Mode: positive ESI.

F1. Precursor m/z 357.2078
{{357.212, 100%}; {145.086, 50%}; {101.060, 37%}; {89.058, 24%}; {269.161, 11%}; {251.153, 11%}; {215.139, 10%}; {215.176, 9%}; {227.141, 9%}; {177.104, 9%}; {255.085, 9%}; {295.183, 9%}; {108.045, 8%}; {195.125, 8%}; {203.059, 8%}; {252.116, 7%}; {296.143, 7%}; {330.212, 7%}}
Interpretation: Tentative composition C15H33O9+. This scan alone may not settle the call. Observed at 2.2 min.

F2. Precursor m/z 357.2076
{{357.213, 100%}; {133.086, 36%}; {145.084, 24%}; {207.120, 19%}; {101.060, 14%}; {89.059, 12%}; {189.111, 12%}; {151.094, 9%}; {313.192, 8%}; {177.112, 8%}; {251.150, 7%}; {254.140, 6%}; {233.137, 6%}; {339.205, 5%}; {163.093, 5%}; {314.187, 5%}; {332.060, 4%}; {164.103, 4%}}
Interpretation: Tentative composition C15H33O9+. This scan alone may not settle the call. Estimated probability 0.70. Observed at 2.2 min.
Peak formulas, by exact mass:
- 357.213: C15H33O9+ precursor
- 339.205: C15H31O8+ (loss of H2O)
- 251.150: C11H23O6+ (loss of C4H10O3)
- 189.111: C9H17O4+ (loss of C6H16O5)
- 177.112: C8H17O4+ (loss of C7H16O5)
- 133.086: C6H13O3+
- 101.060: C5H9O2+
- 89.059: C4H9O2+
Ranked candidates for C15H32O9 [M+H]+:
- OCCOCCOCC(COCCOCCO)OCCOCCO 0.09
- 1,3-bis[2-[2-(2-hydroxyethoxy)ethoxy]ethoxy]propan-2-ol, OCCOCCOCCOCC(O)COCCOCCOCCO 0.08
- OCCOCCOCC(COCCO)(COCCO)COCCO 0.06
- COC(O)COCCOCCOCCOCCOCCOCCO 0.04
- OCCOCCOCCOCCOCCOCCOCC(O)CO 0.04
- not listed 0.69

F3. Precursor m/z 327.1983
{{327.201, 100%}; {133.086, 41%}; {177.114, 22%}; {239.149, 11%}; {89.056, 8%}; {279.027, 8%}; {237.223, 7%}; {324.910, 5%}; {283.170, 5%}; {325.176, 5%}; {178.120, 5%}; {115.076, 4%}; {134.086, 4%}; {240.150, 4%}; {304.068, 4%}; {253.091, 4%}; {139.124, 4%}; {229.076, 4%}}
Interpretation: [M+H]+ of C14H30O8; best candidate, uncertain: heptaethylene glycol, OCCOCCOCCOCCOCCOCCOCCO. Estimated probability 0.64. Observed at 2.3 min.
Peak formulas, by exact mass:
- 327.201: C14H31O8+ precursor
- 239.149: C10H23O6+ (loss of C4H8O2)
- 177.114: C8H17O4+ (loss of C6H14O4)
- 133.086: C6H13O3+ (loss of C8H18O5)
- 115.076: C6H11O2+
Ranked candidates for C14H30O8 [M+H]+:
- heptaethylene glycol, OCCOCCOCCOCCOCCOCCOCCO 0.64
- not listed 0.36

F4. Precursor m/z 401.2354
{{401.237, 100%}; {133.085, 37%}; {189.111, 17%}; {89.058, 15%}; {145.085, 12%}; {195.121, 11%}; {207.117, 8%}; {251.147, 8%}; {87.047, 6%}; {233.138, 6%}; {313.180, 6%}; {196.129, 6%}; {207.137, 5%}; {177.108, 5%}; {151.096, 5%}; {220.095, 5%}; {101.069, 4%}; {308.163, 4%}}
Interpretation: Tentative composition C17H37O10+. Estimated probability 0.61. Observed at 2.4 min.
Peak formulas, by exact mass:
- 401.237: C17H37O10+ precursor
- 251.147: C11H23O6+ (loss of C6H14O4)
- 207.137: C13H19O2+ (loss of C4H18O8)
- 207.117: C16H15+ (loss of CH22O10)
- 195.121: C8H19O5+
- 189.111: C9H17O4+
- 151.096: C6H15O4+
- 145.085: C7H13O3+
- 133.085: C6H13O3+
- 89.058: C4H9O2+
Ranked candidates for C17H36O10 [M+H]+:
- OCCOCCOCC(COCCO)(COCCO)COCCOCCO 0.30
- OCCOCCOCCOCC(CO)(COCCO)COCCOCCO 0.10
- COC(O)COCCOCCOCCOCCOCCOCCOCCO 0.03
- not listed 0.57

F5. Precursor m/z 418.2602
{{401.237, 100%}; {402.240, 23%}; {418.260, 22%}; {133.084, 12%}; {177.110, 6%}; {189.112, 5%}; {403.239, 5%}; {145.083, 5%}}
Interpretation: Formula candidates: C24H36NO5+ (score 0.74, explains 79%). The first would be C24H32O5 as [M+NH4]+. Under C24H36NO5+: main product ions: 401.237 C24H33O5+, 189.112 C9H17O4+. Precursor loses NH3 to 401.237. Observed at 2.4 min.

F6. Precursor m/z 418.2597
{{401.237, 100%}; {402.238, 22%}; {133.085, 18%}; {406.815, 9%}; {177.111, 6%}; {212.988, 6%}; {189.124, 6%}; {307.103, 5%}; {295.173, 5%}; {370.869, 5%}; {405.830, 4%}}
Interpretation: Tentative composition C17H40NO10+. This scan alone may not settle the call. Estimated probability 0.78. Observed at 2.4 min.
Peak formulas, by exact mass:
- 401.237: C17H37O10+ (loss of NH3)
- 177.111: C8H17O4+
- 133.085: C6H13O3+

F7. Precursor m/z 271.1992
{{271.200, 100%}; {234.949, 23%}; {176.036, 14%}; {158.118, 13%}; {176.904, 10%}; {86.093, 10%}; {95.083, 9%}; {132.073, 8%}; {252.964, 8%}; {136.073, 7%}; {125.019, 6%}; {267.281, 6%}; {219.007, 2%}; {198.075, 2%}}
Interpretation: Tentative composition C14H27N2O3+. This scan alone may not settle the call. Observed at 2.5 min.

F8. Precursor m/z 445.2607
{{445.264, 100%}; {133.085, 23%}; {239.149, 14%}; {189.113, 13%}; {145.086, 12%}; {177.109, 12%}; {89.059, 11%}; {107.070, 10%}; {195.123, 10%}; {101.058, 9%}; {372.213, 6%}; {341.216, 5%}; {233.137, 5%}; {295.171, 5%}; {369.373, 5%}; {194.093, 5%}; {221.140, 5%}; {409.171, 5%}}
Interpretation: Tentative composition C19H41O11+. This scan alone may not settle the call. Estimated probability 0.76. Observed at 2.5 min.
Peak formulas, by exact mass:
- 445.264: C19H41O11+ precursor
- 341.216: C15H33O8+ (loss of C4H8O3)
- 239.149: C10H23O6+
- 233.137: C11H21O5+
- 221.140: C10H21O5+
- 195.123: C8H19O5+
- 189.113: C9H17O4+
- 145.086: C7H13O3+
- 133.085: C6H13O3+
- 107.070: C4H11O3+
- 101.058: C5H9O2+
- 89.059: C4H9O2+
Ranked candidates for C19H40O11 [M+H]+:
- OCCOCCOCCOCCOCCOCCOCCOCCOCCOCO 0.28
- COC(O)COCCOCCOCCOCCOCCOCCOCCOCCO 0.05
- OCCOCCOCCOCC(COCCOCCOCCO)OCCOCCO 0.04
- not listed 0.63

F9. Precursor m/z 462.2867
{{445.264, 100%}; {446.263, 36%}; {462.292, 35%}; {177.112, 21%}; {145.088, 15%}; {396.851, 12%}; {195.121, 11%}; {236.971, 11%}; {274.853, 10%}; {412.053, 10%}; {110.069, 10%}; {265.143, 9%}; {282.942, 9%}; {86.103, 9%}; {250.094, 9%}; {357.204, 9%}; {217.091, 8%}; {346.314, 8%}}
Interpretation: Tentative composition C19H44NO11+. This scan alone may not settle the call. Estimated probability 0.87. Observed at 2.5 min.
Peak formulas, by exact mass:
- 462.292: C19H44NO11+ precursor
- 446.263: C18H40NO11+ (loss of CH4)
- 445.264: C19H41O11+ (loss of NH3)
- 250.094: C9H16NO7+
- 195.121: C8H19O5+
- 177.112: C8H17O4+

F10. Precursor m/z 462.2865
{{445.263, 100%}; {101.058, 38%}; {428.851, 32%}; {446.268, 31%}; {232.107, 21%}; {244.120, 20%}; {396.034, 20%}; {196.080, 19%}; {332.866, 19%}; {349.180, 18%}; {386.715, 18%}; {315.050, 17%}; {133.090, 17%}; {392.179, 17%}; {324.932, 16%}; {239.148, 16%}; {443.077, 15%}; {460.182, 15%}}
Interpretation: Tentative composition C19H44NO11+. This scan alone may not settle the call. Much of the strong signal is not assigned to this ion. Observed at 2.5 min.

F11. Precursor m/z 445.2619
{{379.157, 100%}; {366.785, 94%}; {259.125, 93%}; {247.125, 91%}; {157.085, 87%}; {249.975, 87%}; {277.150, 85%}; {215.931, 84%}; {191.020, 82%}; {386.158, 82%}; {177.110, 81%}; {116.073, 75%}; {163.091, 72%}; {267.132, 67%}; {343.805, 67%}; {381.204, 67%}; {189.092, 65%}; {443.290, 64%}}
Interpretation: Tentative composition C19H41O11+. This scan alone may not settle the call. Much of the strong signal is not assigned to this ion. Observed at 2.5 min.

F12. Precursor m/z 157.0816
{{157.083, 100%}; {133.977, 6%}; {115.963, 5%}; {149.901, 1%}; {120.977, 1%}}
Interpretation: Tentative composition C6H14NaO3+. This scan alone may not settle the call. Observed at 2.6 min.

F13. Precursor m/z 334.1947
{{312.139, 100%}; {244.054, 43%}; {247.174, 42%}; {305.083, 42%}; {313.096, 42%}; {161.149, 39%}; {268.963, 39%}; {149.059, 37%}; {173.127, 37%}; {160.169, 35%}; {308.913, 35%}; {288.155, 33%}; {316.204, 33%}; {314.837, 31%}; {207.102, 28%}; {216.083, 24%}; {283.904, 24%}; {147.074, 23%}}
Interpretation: Composition C14H28N3O6+; not identified further. This scan alone may not settle the call. Observed at 2.6 min.

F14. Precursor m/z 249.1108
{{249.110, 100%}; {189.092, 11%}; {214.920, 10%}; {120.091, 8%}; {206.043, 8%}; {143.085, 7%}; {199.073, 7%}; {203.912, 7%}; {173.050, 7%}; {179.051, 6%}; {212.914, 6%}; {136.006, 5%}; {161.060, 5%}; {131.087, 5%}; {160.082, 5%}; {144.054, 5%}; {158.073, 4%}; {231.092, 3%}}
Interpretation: Tentative composition C14H17O4+. This scan alone may not settle the call. Observed at 2.7 min.

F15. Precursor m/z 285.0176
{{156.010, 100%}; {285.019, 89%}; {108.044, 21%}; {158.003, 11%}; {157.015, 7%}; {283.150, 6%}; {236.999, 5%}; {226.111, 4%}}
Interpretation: Likely Sulfachloropyridazine, Nc1ccc(S(=O)(=O)Nc2ccc(Cl)nn2)cc1 (C10H9ClN4O2S, [M+H]+). Estimated probability 0.86. Observed at 2.7 min.
Peak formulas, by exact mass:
- 285.019: C10H10ClN4O2S+ precursor
- 236.999: C9H6ClN4S+ (loss of CH4O2)
- 158.003: C4H4N3O2S+ (loss of C6H6ClN)
- 108.044: C6H6NO+ (loss of C4H4ClN3OS)
Ranked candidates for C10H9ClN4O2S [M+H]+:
- Sulfachloropyridazine, Nc1ccc(S(=O)(=O)Nc2ccc(Cl)nn2)cc1 0.86
- Sulfaclozine, Nc1ccc(S(=O)(=O)Nc2cncc(Cl)n2)cc1 0.04
- not listed 0.10

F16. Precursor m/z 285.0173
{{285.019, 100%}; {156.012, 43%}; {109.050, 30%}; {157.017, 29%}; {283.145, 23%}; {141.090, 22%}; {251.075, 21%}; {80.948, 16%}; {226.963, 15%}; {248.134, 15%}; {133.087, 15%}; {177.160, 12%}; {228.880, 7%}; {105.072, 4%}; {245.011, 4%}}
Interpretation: Tentative composition C10H10ClN4O2S+. This scan alone may not settle the call. Observed at 2.8 min.

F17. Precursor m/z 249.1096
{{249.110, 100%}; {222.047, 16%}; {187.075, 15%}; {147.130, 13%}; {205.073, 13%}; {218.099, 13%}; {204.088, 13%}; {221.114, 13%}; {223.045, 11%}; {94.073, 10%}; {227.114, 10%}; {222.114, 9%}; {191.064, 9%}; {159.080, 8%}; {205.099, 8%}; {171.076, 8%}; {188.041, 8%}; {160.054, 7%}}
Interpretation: Tentative composition C14H17O4+. This scan alone may not settle the call. Observed at 2.8 min.

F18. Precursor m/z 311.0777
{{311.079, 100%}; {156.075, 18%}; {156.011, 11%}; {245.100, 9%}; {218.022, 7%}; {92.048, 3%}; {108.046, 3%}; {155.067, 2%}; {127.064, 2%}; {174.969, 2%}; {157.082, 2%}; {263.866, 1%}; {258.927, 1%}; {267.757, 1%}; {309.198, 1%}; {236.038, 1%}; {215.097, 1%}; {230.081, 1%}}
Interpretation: Likely Sulfadimethoxine, COc1cc(NS(=O)(=O)c2ccc(N)cc2)nc(OC)n1 (C12H14N4O4S, [M+H]+). Observed at 3.5 min.

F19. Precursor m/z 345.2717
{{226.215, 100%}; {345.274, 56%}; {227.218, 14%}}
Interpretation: [M+H]+ of C18H36N2O4; probably CCCCCCCCCCCC(=O)NCCN(CCO)CC(=O)O or a near isomer. Estimated probability 0.70. Observed at 4.5 min.
Peak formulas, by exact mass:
- 345.274: C18H37N2O4+ precursor
- 226.215: C14H28NO+ (loss of C4H9NO3)
Ranked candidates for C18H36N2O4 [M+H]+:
- CCCCCCCCCCCC(=O)NCCN(CCO)CC(=O)O 0.70
- not listed 0.30

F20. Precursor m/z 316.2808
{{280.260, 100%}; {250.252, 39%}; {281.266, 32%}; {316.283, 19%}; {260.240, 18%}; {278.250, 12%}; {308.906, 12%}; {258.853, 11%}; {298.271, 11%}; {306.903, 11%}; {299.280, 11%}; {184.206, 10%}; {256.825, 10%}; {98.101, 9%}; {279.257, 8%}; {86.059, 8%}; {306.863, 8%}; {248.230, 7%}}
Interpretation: Composition C18H38NO3+; not identified further. This scan alone may not settle the call. Observed at 4.8 min.

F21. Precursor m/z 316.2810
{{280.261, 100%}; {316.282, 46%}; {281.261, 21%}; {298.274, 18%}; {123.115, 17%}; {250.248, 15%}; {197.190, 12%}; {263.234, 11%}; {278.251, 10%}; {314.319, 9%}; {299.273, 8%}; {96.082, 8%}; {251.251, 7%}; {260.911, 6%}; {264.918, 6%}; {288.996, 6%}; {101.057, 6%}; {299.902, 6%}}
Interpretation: Tentative composition C18H38NO3+. This scan alone may not settle the call. Estimated probability 0.89. Observed at 4.8 min.
Peak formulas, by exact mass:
- 316.282: C18H38NO3+ precursor
- 298.274: C18H36NO2+ (loss of H2O)
- 280.261: C18H34NO+ (loss of 2 H2O)
- 197.190: C13H25O+ (loss of C5H13NO2)
- 96.082: C6H10N+
Ranked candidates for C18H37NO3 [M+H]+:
- Prosopine, CC(O)CCCCCCCCCCC1CCC(O)C(CO)N1 0.24
- not listed 0.76

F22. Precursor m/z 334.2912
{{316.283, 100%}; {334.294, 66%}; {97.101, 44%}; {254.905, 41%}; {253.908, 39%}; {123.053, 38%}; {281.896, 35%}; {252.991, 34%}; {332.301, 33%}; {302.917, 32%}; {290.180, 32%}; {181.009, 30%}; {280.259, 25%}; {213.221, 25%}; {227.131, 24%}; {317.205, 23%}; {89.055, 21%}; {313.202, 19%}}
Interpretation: Tentative composition C18H40NO4+. This scan alone may not settle the call. Much of the strong signal is not assigned to this ion. Observed at 4.8 min.

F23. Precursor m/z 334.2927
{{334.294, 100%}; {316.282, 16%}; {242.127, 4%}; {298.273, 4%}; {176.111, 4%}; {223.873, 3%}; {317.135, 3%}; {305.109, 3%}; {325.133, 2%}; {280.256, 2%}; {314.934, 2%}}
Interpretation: Tentative composition C18H40NO4+. This scan alone may not settle the call. Observed at 4.9 min.

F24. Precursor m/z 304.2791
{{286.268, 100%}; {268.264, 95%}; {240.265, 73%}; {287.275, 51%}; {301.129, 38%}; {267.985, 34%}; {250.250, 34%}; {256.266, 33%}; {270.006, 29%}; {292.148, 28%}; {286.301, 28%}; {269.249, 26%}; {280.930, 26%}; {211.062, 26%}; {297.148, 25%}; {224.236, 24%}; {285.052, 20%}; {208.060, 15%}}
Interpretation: Precursor loses H2O to 286.268, CH2O2 + H2O to 240.265. Observed at 5.0 min.

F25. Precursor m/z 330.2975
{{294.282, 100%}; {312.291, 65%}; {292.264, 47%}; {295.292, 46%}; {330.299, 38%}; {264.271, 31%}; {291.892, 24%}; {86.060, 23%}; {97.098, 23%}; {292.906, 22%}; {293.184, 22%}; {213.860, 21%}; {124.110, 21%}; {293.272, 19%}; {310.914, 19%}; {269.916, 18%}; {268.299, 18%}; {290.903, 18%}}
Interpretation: Tentative composition C19H40NO3+. This scan alone may not settle the call. Observed at 5.0 min.

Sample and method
Species: Homo sapiens
MS platform: maXis
This injection: material: facial skin swab; clinical group: healthy; extract: ethanol-water 1:1; method: C18 reverse phase, ESI positive, maXis
Project: Shiseido skin samples
